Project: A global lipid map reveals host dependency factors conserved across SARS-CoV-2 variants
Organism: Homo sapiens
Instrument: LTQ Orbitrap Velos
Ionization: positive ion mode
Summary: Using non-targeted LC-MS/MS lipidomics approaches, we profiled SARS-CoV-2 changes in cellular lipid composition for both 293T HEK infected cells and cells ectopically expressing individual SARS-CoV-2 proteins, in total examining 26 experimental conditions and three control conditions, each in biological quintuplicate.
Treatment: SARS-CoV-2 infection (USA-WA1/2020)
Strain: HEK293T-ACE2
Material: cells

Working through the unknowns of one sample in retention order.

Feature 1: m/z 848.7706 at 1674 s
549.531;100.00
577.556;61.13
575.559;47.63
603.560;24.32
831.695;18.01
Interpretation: The ion is C53H102NO6+. This scan alone may not settle the call.

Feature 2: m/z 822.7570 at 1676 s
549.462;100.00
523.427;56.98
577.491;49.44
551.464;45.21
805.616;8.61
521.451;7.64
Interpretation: Best ion formula, uncertain: C51H100NO6+. This scan alone may not settle the call. Much of the strong signal is not assigned to this ion.

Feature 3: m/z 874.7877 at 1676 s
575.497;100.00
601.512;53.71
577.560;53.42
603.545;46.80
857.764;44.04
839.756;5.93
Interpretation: The ion is C55H104NO6+.

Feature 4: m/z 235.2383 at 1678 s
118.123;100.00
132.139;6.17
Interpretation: Best ion formula, uncertain: C12H31N2O2+. (p = 0.76).
Peaks:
- 118.123: C6H16NO+
- 132.139: C7H18NO+

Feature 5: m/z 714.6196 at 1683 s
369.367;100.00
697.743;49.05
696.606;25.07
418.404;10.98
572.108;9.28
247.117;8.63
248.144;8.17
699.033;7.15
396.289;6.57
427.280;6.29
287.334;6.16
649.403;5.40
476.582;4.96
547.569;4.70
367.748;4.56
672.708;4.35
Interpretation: Best ion formula, uncertain: C49H80NO2+. This scan alone may not settle the call.

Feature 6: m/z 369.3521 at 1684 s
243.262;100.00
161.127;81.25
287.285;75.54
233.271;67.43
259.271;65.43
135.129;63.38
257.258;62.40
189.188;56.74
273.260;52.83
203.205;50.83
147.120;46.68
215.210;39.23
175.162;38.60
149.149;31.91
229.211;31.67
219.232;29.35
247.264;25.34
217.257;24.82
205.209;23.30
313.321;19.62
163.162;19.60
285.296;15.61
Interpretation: The ion is C27H45+. This scan alone may not settle the call. Much of the strong signal is not assigned to this ion.

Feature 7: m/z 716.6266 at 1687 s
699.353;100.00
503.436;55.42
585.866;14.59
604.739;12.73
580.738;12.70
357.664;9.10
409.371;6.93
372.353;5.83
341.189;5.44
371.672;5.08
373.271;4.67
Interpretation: Best ion formula, uncertain: C49H80NO2+. What was isolated is the M+2 isotope of that ion.

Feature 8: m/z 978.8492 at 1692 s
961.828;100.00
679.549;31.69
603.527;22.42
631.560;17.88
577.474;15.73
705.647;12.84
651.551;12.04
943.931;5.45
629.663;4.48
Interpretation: Ion C63H112NO6+, likely [M+NH4]+ of C63H108O6; structure open.

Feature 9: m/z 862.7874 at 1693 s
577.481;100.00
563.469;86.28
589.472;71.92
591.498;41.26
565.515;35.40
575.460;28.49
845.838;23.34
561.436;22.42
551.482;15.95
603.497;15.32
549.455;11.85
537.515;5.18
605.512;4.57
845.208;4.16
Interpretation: The ion is C54H104NO6+.

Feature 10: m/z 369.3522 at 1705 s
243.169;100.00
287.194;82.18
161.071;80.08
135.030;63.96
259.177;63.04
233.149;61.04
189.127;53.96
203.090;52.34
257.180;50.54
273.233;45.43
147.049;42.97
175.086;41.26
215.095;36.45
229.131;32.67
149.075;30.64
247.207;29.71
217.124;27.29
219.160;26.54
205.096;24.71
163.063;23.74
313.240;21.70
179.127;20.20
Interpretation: The ion is C27H45+. This scan alone may not settle the call. Much of the strong signal is not assigned to this ion.

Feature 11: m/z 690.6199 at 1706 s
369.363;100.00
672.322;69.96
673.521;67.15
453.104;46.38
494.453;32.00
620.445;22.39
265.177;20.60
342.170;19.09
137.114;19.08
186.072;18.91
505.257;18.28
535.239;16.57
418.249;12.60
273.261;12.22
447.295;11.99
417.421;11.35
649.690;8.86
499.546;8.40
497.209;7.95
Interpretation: Best ion formula, uncertain: C47H80NO2+. This scan alone may not settle the call.

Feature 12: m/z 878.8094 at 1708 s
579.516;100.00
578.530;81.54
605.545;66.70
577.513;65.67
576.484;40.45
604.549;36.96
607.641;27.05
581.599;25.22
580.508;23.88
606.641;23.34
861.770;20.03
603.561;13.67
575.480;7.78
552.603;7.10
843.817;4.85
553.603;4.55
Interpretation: Best ion formula, uncertain: C55H106NO6+. What was isolated is the M+2 isotope of that ion.

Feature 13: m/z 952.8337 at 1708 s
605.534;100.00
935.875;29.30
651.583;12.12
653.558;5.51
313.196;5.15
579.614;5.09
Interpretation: Best ion formula, uncertain: C61H110NO6+. This scan alone may not settle the call.

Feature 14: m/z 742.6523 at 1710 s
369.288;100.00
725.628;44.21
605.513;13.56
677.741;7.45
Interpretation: Best ion formula, uncertain: C51H84NO2+. This scan alone may not settle the call. Much of the strong signal is not assigned to this ion.

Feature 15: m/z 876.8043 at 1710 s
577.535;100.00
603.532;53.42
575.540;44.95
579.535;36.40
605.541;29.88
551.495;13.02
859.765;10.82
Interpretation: The ion is C55H106NO6+.

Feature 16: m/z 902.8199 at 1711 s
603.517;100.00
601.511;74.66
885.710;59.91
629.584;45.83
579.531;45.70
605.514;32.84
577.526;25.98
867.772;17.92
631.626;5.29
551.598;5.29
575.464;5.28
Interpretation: Best ion formula, uncertain: C57H108NO6+.

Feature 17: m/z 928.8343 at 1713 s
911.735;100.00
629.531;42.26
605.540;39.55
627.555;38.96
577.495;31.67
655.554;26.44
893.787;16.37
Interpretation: Best ion formula, uncertain: C59H110NO6+. Much of the strong signal is not assigned to this ion.

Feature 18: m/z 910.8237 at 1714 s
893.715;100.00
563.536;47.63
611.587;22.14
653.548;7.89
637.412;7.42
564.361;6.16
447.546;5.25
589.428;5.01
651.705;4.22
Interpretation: Best ion formula, uncertain: C59H108NO5+. This scan alone may not settle the call.

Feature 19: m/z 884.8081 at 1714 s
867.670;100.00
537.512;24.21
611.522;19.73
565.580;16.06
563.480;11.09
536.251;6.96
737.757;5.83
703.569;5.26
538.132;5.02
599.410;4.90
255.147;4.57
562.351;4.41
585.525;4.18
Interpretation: Best ion formula, uncertain: C57H106NO5+. This scan alone may not settle the call. Much of the strong signal is not assigned to this ion.

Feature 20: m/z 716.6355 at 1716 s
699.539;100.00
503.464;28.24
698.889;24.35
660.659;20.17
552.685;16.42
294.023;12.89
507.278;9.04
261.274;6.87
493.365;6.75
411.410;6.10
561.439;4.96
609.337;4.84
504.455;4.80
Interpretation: Best ion formula, uncertain: C49H82NO2+. This scan alone may not settle the call.

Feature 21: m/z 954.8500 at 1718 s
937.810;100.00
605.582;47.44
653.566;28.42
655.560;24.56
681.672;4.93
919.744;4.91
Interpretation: The ion is C61H112NO6+.

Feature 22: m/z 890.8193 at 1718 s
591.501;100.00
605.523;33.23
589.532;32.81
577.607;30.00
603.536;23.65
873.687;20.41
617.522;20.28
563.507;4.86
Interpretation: Ion C56H108NO6+, likely [M+NH4]+ of C56H104O6; structure open.
